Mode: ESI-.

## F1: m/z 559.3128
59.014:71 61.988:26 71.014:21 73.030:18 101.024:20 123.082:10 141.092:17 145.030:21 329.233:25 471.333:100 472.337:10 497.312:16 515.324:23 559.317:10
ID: Ion formula probably C28H47O11-. Confidence 0.83. Collision energy 27.5.
Peak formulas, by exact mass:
  m/z 59.014 C2H3O2-
  m/z 71.014 C3H3O2-
  m/z 73.030 C3H5O2-
  m/z 101.024 C4H5O3-
  m/z 123.082 C8H11O-
  m/z 141.092 C8H13O2-
  m/z 145.030 C9H5O2-
  m/z 471.333 C26H47O7- (C2O4 lost)
  m/z 515.324 C27H47O9- (CO2 lost)
  m/z 559.317 C28H47O11- precursor

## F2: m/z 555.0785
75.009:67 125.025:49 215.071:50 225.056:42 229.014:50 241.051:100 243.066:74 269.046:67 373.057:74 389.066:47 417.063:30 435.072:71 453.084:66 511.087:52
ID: Ion formula probably C26H19O14-. Confidence 0.61. Collision energy 27.5.
Peak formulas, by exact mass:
  m/z 75.009 C2H3O3-
  m/z 125.025 C6H5O3-
  m/z 215.071 C13H11O3-
  m/z 225.056 C14H9O3-
  m/z 241.051 C14H9O4-
  m/z 243.066 C14H11O4-
  m/z 269.046 C15H9O5-
  m/z 373.057 C18H13O9-
  m/z 417.063 C23H13O8-
  m/z 453.084 C23H17O10-

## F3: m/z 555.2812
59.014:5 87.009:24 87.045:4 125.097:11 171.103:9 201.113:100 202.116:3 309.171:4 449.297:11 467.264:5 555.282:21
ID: Ion formula probably C28H43O11-. Confidence 0.59. Collision energy 27.5.
Peak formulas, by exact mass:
  m/z 59.014 C2H3O2-
  m/z 87.009 C3H3O3-
  m/z 87.045 C4H7O2-
  m/z 125.097 C8H13O-
  m/z 171.103 C9H15O3-
  m/z 201.113 C10H17O4-
  m/z 555.282 C28H43O11- precursor

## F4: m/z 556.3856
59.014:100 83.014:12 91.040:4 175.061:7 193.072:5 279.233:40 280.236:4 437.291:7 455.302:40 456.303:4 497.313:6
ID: Ranked ion formulas (unconfirmed): C30H54NO8- (88% of fragment height). Under C30H54NO8-: fragment formulas: 497.313 C27H45O8-, 455.302 C25H43O7-, 279.233 C18H31O2-, 193.072 C7H13O6-, 175.061 C7H11O5-, 83.014 C4H3O2-, 59.014 C2H3O2-. Collision energy 27.5.

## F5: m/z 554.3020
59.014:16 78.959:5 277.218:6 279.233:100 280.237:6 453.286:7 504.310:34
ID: A weak lead: LPC 18:2, C26H50NO7P, [M+Cl]-. Confidence 0.70. Collision energy 27.5.
Peak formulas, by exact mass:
  m/z 59.014 C2H3O2-
  m/z 277.218 C18H29O2-
  m/z 279.233 C18H31O2-

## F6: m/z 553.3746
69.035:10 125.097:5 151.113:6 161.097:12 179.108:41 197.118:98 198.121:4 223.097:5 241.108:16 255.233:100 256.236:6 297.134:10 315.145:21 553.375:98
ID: Ion formula probably C31H53O8-. Collision energy 27.5.
Peak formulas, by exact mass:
  m/z 69.035 C4H5O-
  m/z 125.097 C8H13O-
  m/z 151.113 C10H15O-
  m/z 161.097 C11H13O-
  m/z 179.108 C11H15O2-
  m/z 197.118 C11H17O3-
  m/z 241.108 C12H17O5-
  m/z 255.233 C16H31O2-
  m/z 297.134 C15H21O6-
  m/z 315.145 C15H23O7-
  m/z 553.375 C31H53O8- precursor

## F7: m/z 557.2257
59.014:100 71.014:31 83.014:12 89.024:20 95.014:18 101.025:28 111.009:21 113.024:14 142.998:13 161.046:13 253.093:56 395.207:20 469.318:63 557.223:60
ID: Low-mass fragments fit 161.046 C6H9O5-, 113.024 C5H5O3-, 111.009 C5H3O3-, 101.025 C4H5O3-, 95.014 C5H3O2-, 89.024 C3H5O3-, 83.014 C4H3O2-, 71.014 C3H3O2-, 59.014 C2H3O2-. Possible markers: 89.024 (lactate). Collision energy 27.5.

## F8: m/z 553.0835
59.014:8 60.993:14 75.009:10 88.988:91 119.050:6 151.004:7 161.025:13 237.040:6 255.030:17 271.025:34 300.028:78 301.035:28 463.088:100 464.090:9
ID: C23H21O16-; most likely C23H22O16 as [M-H]-. No structure assigned. Confidence 0.72. Collision energy 27.5.
Peak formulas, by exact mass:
  m/z 59.014 C2H3O2-
  m/z 60.993 CHO3-
  m/z 75.009 C2H3O3-
  m/z 88.988 C2HO4-
  m/z 119.050 C8H7O-
  m/z 161.025 C9H5O3-
  m/z 300.028 C15H8O7-•
  m/z 301.035 C15H9O7-
  m/z 463.088 C21H19O12- (C2H2O4 lost)

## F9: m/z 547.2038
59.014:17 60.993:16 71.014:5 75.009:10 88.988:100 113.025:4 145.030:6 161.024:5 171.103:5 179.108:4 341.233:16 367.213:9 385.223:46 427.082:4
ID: Ion formula probably C24H35O14-. Confidence 0.60. Collision energy 27.5.
Peak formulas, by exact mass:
  m/z 59.014 C2H3O2-
  m/z 60.993 CHO3-
  m/z 71.014 C3H3O2-
  m/z 75.009 C2H3O3-
  m/z 88.988 C2HO4-
  m/z 145.030 C9H5O2-
  m/z 161.024 C9H5O3-
  m/z 171.103 C9H15O3-
  m/z 179.108 C11H15O2-
  m/z 385.223 C20H33O7-

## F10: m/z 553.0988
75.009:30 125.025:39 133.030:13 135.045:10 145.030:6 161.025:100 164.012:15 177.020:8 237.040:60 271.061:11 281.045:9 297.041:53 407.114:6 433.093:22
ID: Ion formula probably C27H21O13-. Confidence 0.82. Collision energy 27.5.
Peak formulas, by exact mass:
  m/z 75.009 C2H3O3-
  m/z 125.025 C6H5O3-
  m/z 133.030 C8H5O2-
  m/z 135.045 C8H7O2-
  m/z 145.030 C9H5O2-
  m/z 161.025 C9H5O3-
  m/z 177.020 C9H5O4-
  m/z 237.040 C11H9O6-
  m/z 271.061 C15H11O5-
  m/z 297.041 C16H9O6-
  m/z 407.114 C23H19O7-

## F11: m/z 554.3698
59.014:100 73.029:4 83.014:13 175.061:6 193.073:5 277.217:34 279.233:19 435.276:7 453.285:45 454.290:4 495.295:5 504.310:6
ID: Low-mass fragments fit 83.014 C4H3O2-, 59.014 C2H3O2-. Collision energy 27.5.

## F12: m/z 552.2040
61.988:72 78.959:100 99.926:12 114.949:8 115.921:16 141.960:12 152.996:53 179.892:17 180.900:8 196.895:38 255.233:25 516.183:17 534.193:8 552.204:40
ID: Neutral losses: 2 H2O to 516.183. Ranked ion formulas (unconfirmed): C23H39NO10PS- (55% of fragment height). Collision energy 27.5.

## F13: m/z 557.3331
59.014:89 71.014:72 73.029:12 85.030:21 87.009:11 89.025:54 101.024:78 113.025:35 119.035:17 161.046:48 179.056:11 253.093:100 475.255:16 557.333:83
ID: Ion formula probably C29H49O10-. Confidence 0.78. Collision energy 27.5.
Peak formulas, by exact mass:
  m/z 59.014 C2H3O2-
  m/z 71.014 C3H3O2-
  m/z 73.029 C3H5O2-
  m/z 85.030 C4H5O2-
  m/z 87.009 C3H3O3-
  m/z 89.025 C3H5O3-
  m/z 101.024 C4H5O3-
  m/z 113.025 C5H5O3-
  m/z 119.035 C4H7O4-
  m/z 161.046 C6H9O5-
  m/z 179.056 C6H11O6-
  m/z 253.093 C9H17O8-
  m/z 557.333 C29H49O10- precursor

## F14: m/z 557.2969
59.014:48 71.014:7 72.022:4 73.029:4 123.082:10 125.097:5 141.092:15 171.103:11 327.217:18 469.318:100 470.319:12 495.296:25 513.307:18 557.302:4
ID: Ion formula probably C28H45O11-. Confidence 0.57. Collision energy 27.5.
Peak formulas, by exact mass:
  m/z 59.014 C2H3O2-
  m/z 71.014 C3H3O2-
  m/z 73.029 C3H5O2-
  m/z 123.082 C8H11O-
  m/z 125.097 C8H13O-
  m/z 141.092 C8H13O2-
  m/z 171.103 C9H15O3-
  m/z 469.318 C26H45O7- (C2O4 lost)
  m/z 513.307 C27H45O9- (CO2 lost)
  m/z 557.302 C28H45O11- precursor

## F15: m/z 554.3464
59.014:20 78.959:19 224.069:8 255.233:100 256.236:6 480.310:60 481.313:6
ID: Probably LPC 16:0, C24H50NO7P, as [M+CH3COO]-. Confidence 0.76. Collision energy 27.5.
Peak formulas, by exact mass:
  m/z 59.014 C2H3O2-
  m/z 78.959 O3P-
  m/z 224.069 C7H15NO5P-
  m/z 255.233 C16H31O2-

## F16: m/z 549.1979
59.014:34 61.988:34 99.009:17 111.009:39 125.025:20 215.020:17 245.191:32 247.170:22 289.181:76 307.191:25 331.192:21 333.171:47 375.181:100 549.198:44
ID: Low-mass fragments fit 125.025 C6H5O3-, 111.009 C5H3O3-, 99.009 C4H3O3-, 59.014 C2H3O2-. Collision energy 27.5.

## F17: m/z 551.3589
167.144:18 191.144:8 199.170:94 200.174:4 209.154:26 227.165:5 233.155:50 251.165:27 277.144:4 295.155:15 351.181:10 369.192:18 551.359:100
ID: Ion formula probably C31H51O8-. Confidence 0.82. Collision energy 27.5.
Peak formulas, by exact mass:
  m/z 167.144 C11H19O-
  m/z 191.144 C13H19O-
  m/z 199.170 C12H23O2-
  m/z 209.154 C13H21O2-
  m/z 227.165 C13H23O3-
  m/z 233.155 C15H21O2-
  m/z 251.165 C15H23O3-
  m/z 295.155 C16H23O5-
  m/z 351.181 C19H27O6-
  m/z 369.192 C19H29O7-
  m/z 551.359 C31H51O8- precursor

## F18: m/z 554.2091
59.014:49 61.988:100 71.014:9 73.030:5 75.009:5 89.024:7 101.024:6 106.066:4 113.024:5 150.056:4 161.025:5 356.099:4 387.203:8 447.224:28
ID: Low-mass fragments fit 101.024 C4H5O3-, 89.024 C3H5O3-, 75.009 C2H3O3-, 71.014 C3H3O2-, 59.014 C2H3O2-. Collision energy 27.5.

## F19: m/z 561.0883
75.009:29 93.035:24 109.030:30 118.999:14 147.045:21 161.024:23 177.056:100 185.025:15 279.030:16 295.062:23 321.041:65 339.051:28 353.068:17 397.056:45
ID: Low-mass fragments fit 109.030 C6H5O2-, 93.035 C6H5O-, 75.009 C2H3O3-. Possible markers: 93.035 (phenolate). Collision energy 27.5.

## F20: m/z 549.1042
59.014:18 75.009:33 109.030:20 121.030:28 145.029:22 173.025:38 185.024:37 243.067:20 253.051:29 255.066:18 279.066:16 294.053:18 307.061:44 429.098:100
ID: C28H21O12-; most likely C28H22O12 as [M-H]-. No structure assigned. Confidence 0.78. Collision energy 27.5.
Peak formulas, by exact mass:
  m/z 59.014 C2H3O2-
  m/z 75.009 C2H3O3-
  m/z 109.030 C6H5O2-
  m/z 121.030 C7H5O2-
  m/z 145.029 C9H5O2-
  m/z 243.067 C14H11O4-
  m/z 253.051 C15H9O4-
  m/z 255.066 C15H11O4-
  m/z 279.066 C17H11O4-
  m/z 307.061 C18H11O5-
  m/z 429.098 C25H17O7-

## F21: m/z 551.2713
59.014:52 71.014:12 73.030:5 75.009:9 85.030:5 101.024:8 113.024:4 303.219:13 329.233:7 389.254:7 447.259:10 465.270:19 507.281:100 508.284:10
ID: C25H43O13-; most likely C25H44O13 as [M-H]-. No structure assigned. Confidence 0.86. Collision energy 27.5.
Peak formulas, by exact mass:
  m/z 59.014 C2H3O2-
  m/z 71.014 C3H3O2-
  m/z 73.030 C3H5O2-
  m/z 75.009 C2H3O3-
  m/z 85.030 C4H5O2-
  m/z 101.024 C4H5O3-
  m/z 113.024 C5H5O3-
  m/z 303.219 C16H31O5-
  m/z 507.281 C24H43O11- (CO2 lost)

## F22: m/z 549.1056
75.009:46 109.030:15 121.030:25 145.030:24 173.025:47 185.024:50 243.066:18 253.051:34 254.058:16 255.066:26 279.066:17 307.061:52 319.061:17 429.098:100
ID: C28H21O12-; most likely C28H22O12 as [M-H]-. No structure assigned. Confidence 0.78. Collision energy 27.5.
Peak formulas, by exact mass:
  m/z 75.009 C2H3O3-
  m/z 109.030 C6H5O2-
  m/z 121.030 C7H5O2-
  m/z 145.030 C9H5O2-
  m/z 243.066 C14H11O4-
  m/z 253.051 C15H9O4-
  m/z 254.058 C15H10O4-•
  m/z 255.066 C15H11O4-
  m/z 279.066 C17H11O4-
  m/z 307.061 C18H11O5-
  m/z 429.098 C25H17O7-

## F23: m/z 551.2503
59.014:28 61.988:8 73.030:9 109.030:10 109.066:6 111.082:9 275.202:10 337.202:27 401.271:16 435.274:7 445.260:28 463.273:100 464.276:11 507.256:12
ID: Ion formula probably C28H39O11-. Confidence 0.57. Collision energy 27.5.
Peak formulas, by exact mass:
  m/z 59.014 C2H3O2-
  m/z 73.030 C3H5O2-
  m/z 109.030 C6H5O2-
  m/z 109.066 C7H9O-
  m/z 111.082 C7H11O-
  m/z 275.202 C18H27O2-
  m/z 401.271 C25H37O4-
  m/z 445.260 C26H37O6-
  m/z 463.273 C26H39O7- (C2O4 lost)

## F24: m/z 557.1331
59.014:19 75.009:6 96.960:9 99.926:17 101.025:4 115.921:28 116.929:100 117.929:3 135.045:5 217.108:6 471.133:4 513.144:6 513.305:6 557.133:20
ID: Low-mass fragments fit 75.009 C2H3O3-, 59.014 C2H3O2-. Collision energy 27.5.

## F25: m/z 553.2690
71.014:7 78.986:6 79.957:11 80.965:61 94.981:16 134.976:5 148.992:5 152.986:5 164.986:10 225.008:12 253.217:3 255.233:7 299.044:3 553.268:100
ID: C25H45O11S-; most likely C25H46O11S as [M-H]-. No structure assigned. Class: Glycerolipids. Confidence 0.99. Collision energy 27.5.
Peak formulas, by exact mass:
  m/z 71.014 C3H3O2-
  m/z 78.986 CH3O2S-
  m/z 80.965 HO3S-
  m/z 94.981 CH3O3S-
  m/z 134.976 C3H3O4S-
  m/z 148.992 C4H5O4S-
  m/z 152.986 C3H5O5S-
  m/z 164.986 C4H5O5S-
  m/z 225.008 C6H9O7S-
  m/z 253.217 C16H29O2-
  m/z 255.233 C16H31O2-
  m/z 553.268 C25H45O11S- precursor

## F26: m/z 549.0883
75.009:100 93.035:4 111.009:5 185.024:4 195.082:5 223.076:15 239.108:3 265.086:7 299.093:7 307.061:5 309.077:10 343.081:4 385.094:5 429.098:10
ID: Low-mass fragments fit 75.009 C2H3O3-. Ranked ion formulas (unconfirmed): C18H22N4O14P- (94% of fragment height). Collision energy 27.5.

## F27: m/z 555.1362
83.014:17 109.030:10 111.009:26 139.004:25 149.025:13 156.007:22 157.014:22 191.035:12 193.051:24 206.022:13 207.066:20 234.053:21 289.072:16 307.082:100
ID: Ion formula probably C24H27O15-. Confidence 0.83. Collision energy 27.5.
Peak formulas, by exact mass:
  m/z 83.014 C4H3O2-
  m/z 109.030 C6H5O2-
  m/z 111.009 C5H3O3-
  m/z 149.025 C8H5O3-
  m/z 156.007 C6H4O5-•
  m/z 157.014 C6H5O5-
  m/z 191.035 C10H7O4-
  m/z 193.051 C10H9O4-
  m/z 206.022 C10H6O5-•
  m/z 207.066 C11H11O4-
  m/z 234.053 C12H10O5-•
  m/z 289.072 C15H13O6-
  m/z 307.082 C15H15O7-

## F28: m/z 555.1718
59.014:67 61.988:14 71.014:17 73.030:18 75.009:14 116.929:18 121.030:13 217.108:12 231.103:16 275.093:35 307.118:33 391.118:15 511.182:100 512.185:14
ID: Ion formula probably C25H31O14-. Confidence 0.83. Collision energy 27.5.
Peak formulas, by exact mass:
  m/z 59.014 C2H3O2-
  m/z 71.014 C3H3O2-
  m/z 73.030 C3H5O2-
  m/z 75.009 C2H3O3-
  m/z 121.030 C7H5O2-
  m/z 231.103 C14H15O3-
  m/z 275.093 C15H15O5-
  m/z 511.182 C24H31O12- (CO2 lost)

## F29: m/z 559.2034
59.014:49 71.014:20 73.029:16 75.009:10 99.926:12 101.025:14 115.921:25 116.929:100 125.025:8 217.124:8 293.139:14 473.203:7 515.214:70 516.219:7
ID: Ion formula probably C25H35O14-. Confidence 0.83. Collision energy 27.5.
Peak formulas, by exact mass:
  m/z 59.014 C2H3O2-
  m/z 71.014 C3H3O2-
  m/z 73.029 C3H5O2-
  m/z 75.009 C2H3O3-
  m/z 101.025 C4H5O3-
  m/z 125.025 C6H5O3-
  m/z 217.124 C14H17O2-
  m/z 293.139 C16H21O5-
  m/z 515.214 C24H35O12- (CO2 lost)

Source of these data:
Species named by the depositors: Nephrolepis auriculata
Acquired on: Q Exactive
Data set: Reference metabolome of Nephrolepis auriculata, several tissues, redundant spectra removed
